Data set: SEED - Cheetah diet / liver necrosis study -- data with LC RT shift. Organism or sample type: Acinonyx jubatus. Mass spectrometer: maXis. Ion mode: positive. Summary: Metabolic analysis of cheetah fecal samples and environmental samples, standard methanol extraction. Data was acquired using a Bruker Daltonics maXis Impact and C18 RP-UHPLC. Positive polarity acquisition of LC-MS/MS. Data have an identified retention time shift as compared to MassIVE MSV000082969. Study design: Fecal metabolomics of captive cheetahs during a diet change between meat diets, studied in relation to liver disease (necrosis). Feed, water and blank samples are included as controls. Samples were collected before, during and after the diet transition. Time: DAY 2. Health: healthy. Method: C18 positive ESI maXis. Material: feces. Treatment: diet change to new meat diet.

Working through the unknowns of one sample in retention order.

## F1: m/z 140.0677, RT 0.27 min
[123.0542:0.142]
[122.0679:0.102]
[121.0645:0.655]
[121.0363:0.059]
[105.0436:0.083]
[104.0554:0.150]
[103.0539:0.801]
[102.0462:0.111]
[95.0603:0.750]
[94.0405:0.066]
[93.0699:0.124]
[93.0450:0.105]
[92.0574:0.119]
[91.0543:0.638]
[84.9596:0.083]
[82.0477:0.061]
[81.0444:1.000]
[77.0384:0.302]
Tentative composition C5H11NNaO2+. This ion alone may not settle the call. Some main peaks are unassigned, so the spectrum may be mixed.

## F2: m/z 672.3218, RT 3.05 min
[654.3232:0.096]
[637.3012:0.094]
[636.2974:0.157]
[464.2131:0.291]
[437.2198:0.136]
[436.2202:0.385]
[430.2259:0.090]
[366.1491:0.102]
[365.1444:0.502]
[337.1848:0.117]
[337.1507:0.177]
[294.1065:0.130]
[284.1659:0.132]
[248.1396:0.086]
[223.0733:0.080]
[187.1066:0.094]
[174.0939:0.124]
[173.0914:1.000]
Neutral losses: 2 H2O to 636.2974. Low-mass fragments fit 173.0914 C7H13N2O3+.

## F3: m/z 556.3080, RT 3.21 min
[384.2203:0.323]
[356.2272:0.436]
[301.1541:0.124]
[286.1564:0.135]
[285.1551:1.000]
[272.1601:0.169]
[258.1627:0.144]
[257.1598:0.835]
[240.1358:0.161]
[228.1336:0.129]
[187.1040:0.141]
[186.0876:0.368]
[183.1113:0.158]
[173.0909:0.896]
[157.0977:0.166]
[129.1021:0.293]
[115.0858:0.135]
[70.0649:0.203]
C24H42N7O8+; most likely C24H41N7O8 as [M+H]+. No structure assigned. Class: Polypeptides. This scan alone may not settle the call.
Peak assignments: 384.2203 C12H30N7O7+ loss of C12H12O | 301.1541 C17H21N2O3+ | 257.1598 C11H21N4O3+ | 228.1336 C10H18N3O3+ | 186.0876 C7H12N3O3+ | 173.0909 C7H13N2O3+ | 157.0977 C7H13N2O2+ | 129.1021 C6H13N2O+ | 115.0858 C5H11N2O+ | 70.0649 C4H8N+

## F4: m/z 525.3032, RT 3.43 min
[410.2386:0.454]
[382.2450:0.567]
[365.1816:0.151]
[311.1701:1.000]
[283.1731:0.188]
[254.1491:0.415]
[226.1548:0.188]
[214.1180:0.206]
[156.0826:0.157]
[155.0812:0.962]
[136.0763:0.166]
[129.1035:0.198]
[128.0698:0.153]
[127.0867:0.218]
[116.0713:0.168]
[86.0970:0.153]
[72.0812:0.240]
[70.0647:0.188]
Low-mass fragments fit 127.0867 C6H11N2O+, 86.0970 C5H12N+, 72.0812 C4H10N+, 70.0647 C4H8N+. Often a marker: 86.0970 (leucine or isoleucine immonium), 70.0647 (proline immonium); isomers are possible.

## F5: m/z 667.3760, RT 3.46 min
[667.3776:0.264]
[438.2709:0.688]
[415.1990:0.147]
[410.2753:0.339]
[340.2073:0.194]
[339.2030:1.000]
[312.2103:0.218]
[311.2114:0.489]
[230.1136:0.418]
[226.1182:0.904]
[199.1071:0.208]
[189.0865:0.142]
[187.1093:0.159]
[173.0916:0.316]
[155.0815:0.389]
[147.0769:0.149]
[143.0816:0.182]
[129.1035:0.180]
Low-mass fragments fit 173.0916 C7H13N2O3+.

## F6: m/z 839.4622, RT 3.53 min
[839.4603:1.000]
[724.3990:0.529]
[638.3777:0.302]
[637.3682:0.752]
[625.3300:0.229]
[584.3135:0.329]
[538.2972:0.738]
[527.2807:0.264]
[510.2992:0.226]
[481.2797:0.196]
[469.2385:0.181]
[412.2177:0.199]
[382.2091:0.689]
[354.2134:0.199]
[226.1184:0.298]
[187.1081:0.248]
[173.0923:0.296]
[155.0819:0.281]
No annotation.

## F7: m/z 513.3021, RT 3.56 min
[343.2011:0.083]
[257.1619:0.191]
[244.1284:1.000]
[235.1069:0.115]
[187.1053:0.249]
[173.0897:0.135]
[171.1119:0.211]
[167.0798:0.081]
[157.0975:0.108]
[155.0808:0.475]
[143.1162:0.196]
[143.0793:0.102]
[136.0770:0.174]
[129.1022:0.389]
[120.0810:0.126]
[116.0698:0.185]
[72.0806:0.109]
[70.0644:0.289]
Low-mass fragments fit 129.1022 C6H13N2O+, 120.0810 C8H10N+, 116.0698 C5H10NO2+, 72.0806 C4H10N+, 70.0644 C4H8N+. Often a marker: 70.0644 (proline immonium); isomers are possible.

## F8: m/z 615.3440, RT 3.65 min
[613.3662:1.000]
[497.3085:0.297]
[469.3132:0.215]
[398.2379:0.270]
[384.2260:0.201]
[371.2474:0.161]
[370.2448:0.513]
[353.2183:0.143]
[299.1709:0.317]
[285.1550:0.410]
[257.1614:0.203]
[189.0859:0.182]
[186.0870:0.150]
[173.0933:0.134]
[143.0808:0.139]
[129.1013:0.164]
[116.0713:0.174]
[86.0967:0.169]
Low-mass fragments fit 143.0808 C6H11N2O2+, 86.0967 C5H12N+. Often a marker: 86.0967 (leucine or isoleucine immonium); isomers are possible.
